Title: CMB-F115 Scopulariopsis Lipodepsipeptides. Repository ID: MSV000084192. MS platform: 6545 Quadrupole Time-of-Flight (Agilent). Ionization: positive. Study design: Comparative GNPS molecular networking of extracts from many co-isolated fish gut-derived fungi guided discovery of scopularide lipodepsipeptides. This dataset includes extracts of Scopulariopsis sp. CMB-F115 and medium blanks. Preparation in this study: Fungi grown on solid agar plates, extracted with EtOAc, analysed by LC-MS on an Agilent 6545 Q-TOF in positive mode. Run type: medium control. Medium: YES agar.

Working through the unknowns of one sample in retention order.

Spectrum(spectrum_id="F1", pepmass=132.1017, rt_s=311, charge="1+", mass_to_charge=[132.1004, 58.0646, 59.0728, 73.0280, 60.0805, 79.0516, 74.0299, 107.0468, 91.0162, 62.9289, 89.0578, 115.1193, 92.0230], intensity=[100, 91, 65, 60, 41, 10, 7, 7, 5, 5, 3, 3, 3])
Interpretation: [M+H]+ of C6H13NO2; probably Beta-alanine betaine, C[N+](C)(C)CCC(=O)[O-] or a near isomer. Estimated probability 0.76.
Peak formulas, by exact mass: 132.1004 C6H14NO2+ precursor; 73.0280 C3H5O2+ (loss of C3H9N); 60.0805 C3H10N+ protonated trimethylamine; 58.0646 C3H8N+ dimethyliminium
Candidates for C6H13NO2 [M+H]+, with the chance of each: 0.76 Beta-alanine betaine, C[N+](C)(C)CCC(=O)[O-]; 0.24 not listed

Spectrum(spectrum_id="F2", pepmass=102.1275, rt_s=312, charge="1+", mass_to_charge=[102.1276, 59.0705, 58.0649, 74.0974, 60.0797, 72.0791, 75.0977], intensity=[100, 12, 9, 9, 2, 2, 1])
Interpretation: Likely formula C6H15N ([M+H]+, ion C6H16N+). Likely class: Organonitrogen compounds. Estimated probability 0.94.
Peak formulas, by exact mass: 102.1276 C6H16N+ precursor; 74.0974 C4H12N+ (loss of C2H4); 72.0791 C4H10N+ (loss of C2H6); 60.0797 C3H10N+ (loss of C3H6); 58.0649 C3H8N+ (loss of C3H8)

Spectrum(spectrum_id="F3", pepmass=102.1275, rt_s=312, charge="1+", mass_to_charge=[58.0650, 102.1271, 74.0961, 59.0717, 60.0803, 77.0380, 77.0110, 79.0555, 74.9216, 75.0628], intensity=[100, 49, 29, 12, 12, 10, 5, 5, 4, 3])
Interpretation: Tentatively Triethylamine, CCN(CC)CC (C6H15N, [M+H]+). Likely class: Organonitrogen compounds. Estimated probability 0.62.
Peak formulas, by exact mass: 102.1271 C6H16N+ precursor; 74.0961 C4H12N+ (loss of C2H4); 60.0803 C3H10N+ (loss of C3H6); 58.0650 C3H8N+ (loss of C3H8)
Candidates for C6H15N [M+H]+, with the chance of each: 0.62 Triethylamine, CCN(CC)CC; 0.38 not listed

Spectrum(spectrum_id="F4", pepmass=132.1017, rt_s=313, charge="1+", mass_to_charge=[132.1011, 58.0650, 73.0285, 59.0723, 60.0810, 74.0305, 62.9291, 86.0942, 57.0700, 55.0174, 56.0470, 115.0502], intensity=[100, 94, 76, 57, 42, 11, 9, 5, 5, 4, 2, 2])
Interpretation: [M+H]+ of C6H13NO2; probably Beta-alanine betaine, C[N+](C)(C)CCC(=O)[O-] or a near isomer. Estimated probability 0.76.
Peak formulas, by exact mass: 132.1011 C6H14NO2+ precursor; 73.0285 C3H5O2+ (loss of C3H9N); 60.0810 C3H10N+ protonated trimethylamine; 58.0650 C3H8N+ dimethyliminium; 57.0700 C4H9+ (loss of C2H5NO2); 55.0174 C3H3O+ (loss of C3H11NO)
Candidates for C6H13NO2 [M+H]+, with the chance of each: 0.76 Beta-alanine betaine, C[N+](C)(C)CCC(=O)[O-]; 0.24 not listed

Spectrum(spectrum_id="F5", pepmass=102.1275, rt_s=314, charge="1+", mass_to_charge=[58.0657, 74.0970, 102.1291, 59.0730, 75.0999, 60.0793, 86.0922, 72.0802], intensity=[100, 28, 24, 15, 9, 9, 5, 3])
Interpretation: Tentatively Triethylamine, CCN(CC)CC (C6H15N, [M+H]+). Estimated probability 0.61.
Peak formulas, by exact mass: 102.1291 C6H16N+ precursor; 74.0970 C4H12N+ (loss of C2H4); 60.0793 C3H10N+ (loss of C3H6); 58.0657 C3H8N+ (loss of C3H8)
Candidates for C6H15N [M+H]+, with the chance of each: 0.61 Triethylamine, CCN(CC)CC; 0.39 not listed

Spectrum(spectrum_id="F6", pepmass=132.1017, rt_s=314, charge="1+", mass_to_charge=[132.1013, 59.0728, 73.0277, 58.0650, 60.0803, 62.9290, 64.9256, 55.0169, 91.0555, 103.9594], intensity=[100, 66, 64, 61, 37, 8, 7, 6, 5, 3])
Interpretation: [M+H]+ of C6H13NO2; probably Beta-alanine betaine, C[N+](C)(C)CCC(=O)[O-] or a near isomer. Estimated probability 0.76.
Peak formulas, by exact mass: 132.1013 C6H14NO2+ precursor; 73.0277 C3H5O2+ (loss of C3H9N); 60.0803 C3H10N+ protonated trimethylamine; 58.0650 C3H8N+ dimethyliminium; 55.0169 C3H3O+ (loss of C3H11NO)
Candidates for C6H13NO2 [M+H]+, with the chance of each: 0.76 Beta-alanine betaine, C[N+](C)(C)CCC(=O)[O-]; 0.24 not listed

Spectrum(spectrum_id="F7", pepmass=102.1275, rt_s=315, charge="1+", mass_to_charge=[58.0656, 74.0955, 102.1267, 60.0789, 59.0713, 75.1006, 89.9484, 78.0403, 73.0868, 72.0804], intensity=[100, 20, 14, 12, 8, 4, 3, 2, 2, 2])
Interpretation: Tentatively Triethylamine, CCN(CC)CC (C6H15N, [M+H]+). Estimated probability 0.62.
Peak formulas, by exact mass: 102.1267 C6H16N+ precursor; 74.0955 C4H12N+ (loss of C2H4); 58.0656 C3H8N+ (loss of C3H8)
Candidates for C6H15N [M+H]+, with the chance of each: 0.62 Triethylamine, CCN(CC)CC; 0.38 not listed

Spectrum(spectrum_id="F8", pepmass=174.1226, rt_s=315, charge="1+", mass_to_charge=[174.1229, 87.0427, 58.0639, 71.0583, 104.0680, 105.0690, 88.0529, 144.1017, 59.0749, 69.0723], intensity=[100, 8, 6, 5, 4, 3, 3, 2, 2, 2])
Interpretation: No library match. No confident formula. By mass alone: 87.0427 C4H7O2+, 58.0639 C3H8N+.

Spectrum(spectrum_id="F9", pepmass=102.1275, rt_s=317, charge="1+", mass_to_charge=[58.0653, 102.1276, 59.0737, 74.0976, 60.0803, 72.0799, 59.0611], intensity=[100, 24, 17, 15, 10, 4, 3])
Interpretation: Tentatively Triethylamine, CCN(CC)CC (C6H15N, [M+H]+). Estimated probability 0.61.
Peak formulas, by exact mass: 102.1276 C6H16N+ precursor; 74.0976 C4H12N+ (loss of C2H4); 72.0799 C4H10N+ (loss of C2H6); 60.0803 C3H10N+ (loss of C3H6); 58.0653 C3H8N+ (loss of C3H8)
Candidates for C6H15N [M+H]+, with the chance of each: 0.61 Triethylamine, CCN(CC)CC; 0.39 not listed

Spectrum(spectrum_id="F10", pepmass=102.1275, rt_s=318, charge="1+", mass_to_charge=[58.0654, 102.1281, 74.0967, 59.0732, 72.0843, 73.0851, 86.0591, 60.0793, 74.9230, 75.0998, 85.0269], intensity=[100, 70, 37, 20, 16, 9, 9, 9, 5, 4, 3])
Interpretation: Tentatively Triethylamine, CCN(CC)CC (C6H15N, [M+H]+). Likely class: Organonitrogen compounds. Estimated probability 0.61.
Peak formulas, by exact mass: 102.1281 C6H16N+ precursor; 74.0967 C4H12N+ (loss of C2H4); 58.0654 C3H8N+ (loss of C3H8)
Candidates for C6H15N [M+H]+, with the chance of each: 0.61 Triethylamine, CCN(CC)CC; 0.39 not listed

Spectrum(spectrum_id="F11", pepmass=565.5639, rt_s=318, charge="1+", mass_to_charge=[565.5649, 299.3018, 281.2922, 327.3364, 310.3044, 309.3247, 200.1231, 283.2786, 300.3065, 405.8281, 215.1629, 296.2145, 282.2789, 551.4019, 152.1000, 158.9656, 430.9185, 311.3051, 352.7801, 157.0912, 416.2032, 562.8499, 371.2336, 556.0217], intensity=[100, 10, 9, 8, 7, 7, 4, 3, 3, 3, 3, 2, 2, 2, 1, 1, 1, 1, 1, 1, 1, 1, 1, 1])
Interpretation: Likely formula C36H72N2O2 ([M+H]+, ion C36H73N2O2+).

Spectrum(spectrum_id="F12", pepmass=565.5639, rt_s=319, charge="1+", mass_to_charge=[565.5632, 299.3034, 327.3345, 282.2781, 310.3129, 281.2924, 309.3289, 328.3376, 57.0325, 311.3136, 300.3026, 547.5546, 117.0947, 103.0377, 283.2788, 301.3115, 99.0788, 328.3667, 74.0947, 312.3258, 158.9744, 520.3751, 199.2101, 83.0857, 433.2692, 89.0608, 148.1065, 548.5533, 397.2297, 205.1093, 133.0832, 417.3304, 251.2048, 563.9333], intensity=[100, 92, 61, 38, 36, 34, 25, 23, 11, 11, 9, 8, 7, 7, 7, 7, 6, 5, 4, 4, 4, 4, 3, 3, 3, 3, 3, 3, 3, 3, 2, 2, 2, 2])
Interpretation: Tentatively N-[2-(hexadecanoylamino)ethyl]octadecanamide, CCCCCCCCCCCCCCCCCC(=O)NCCNC(=O)CCCCCCCCCCCCCCC or a related isomer (C36H72N2O2, [M+H]+). Estimated probability 0.69.
Peak formulas, by exact mass: 565.5632 C36H73N2O2+ precursor; 547.5546 C36H71N2O+ (loss of H2O); 327.3345 C20H43N2O+; 312.3258 C20H42NO+; 310.3129 C20H40NO+; 309.3289 C20H41N2+; 301.3115 C19H41O2+; 299.3034 C18H39N2O+; 282.2781 C18H36NO+; 281.2924 C18H37N2+; 99.0788 C6H11O+; 57.0325 C3H5O+
Candidates for C36H72N2O2 [M+H]+, with the chance of each: 0.69 N-[2-(hexadecanoylamino)ethyl]octadecanamide, CCCCCCCCCCCCCCCCCC(=O)NCCNC(=O)CCCCCCCCCCCCCCC; 0.31 not listed

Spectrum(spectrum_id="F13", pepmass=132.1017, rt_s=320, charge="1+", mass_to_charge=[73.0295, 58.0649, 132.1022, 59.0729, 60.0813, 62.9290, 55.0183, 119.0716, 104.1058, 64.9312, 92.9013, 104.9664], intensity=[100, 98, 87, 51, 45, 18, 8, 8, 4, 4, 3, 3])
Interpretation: [M+H]+ of C6H13NO2; probably Beta-alanine betaine, C[N+](C)(C)CCC(=O)[O-] or a near isomer. Estimated probability 0.76.
Peak formulas, by exact mass: 132.1022 C6H14NO2+ precursor; 73.0295 C3H5O2+ (loss of C3H9N); 60.0813 C3H10N+ protonated trimethylamine; 58.0649 C3H8N+ dimethyliminium; 55.0183 C3H3O+ (loss of C3H11NO)
Candidates for C6H13NO2 [M+H]+, with the chance of each: 0.76 Beta-alanine betaine, C[N+](C)(C)CCC(=O)[O-]; 0.24 not listed

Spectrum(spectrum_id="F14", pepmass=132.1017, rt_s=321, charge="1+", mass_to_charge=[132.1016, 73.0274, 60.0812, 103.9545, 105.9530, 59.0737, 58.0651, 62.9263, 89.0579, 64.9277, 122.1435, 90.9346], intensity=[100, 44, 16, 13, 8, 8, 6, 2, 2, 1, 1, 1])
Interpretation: Likely formula C6H13NO2 ([M+H]+, ion C6H14NO2+). Estimated probability 0.73.
Peak formulas, by exact mass: 132.1016 C6H14NO2+ precursor; 73.0274 C3H5O2+ (loss of C3H9N); 60.0812 C3H10N+ (loss of C3H4O2); 58.0651 C3H8N+ (loss of C3H6O2)

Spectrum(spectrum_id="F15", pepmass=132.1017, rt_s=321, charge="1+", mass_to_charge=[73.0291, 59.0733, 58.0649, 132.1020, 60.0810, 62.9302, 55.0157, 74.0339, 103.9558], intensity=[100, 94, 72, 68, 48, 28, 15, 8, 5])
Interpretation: [M+H]+ of C6H13NO2; probably Beta-alanine betaine, C[N+](C)(C)CCC(=O)[O-] or a near isomer. Likely class: Organonitrogen compounds. Estimated probability 0.76.
Peak formulas, by exact mass: 132.1020 C6H14NO2+ precursor; 73.0291 C3H5O2+ (loss of C3H9N); 60.0810 C3H10N+ protonated trimethylamine; 58.0649 C3H8N+ dimethyliminium
Candidates for C6H13NO2 [M+H]+, with the chance of each: 0.76 Beta-alanine betaine, C[N+](C)(C)CCC(=O)[O-]; 0.24 not listed

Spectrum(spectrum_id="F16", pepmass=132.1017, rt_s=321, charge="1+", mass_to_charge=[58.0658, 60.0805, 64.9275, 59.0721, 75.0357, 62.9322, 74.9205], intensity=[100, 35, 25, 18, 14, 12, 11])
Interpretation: [M+H]+ of C6H13NO2; probably Beta-alanine betaine, C[N+](C)(C)CCC(=O)[O-] or a near isomer. Likely class: Organonitrogen compounds. Estimated probability 0.71.
Peak formulas, by exact mass: 60.0805 C3H10N+ protonated trimethylamine; 58.0658 C3H8N+ dimethyliminium
Candidates for C6H13NO2 [M+H]+, with the chance of each: 0.71 Beta-alanine betaine, C[N+](C)(C)CCC(=O)[O-]; 0.29 not listed
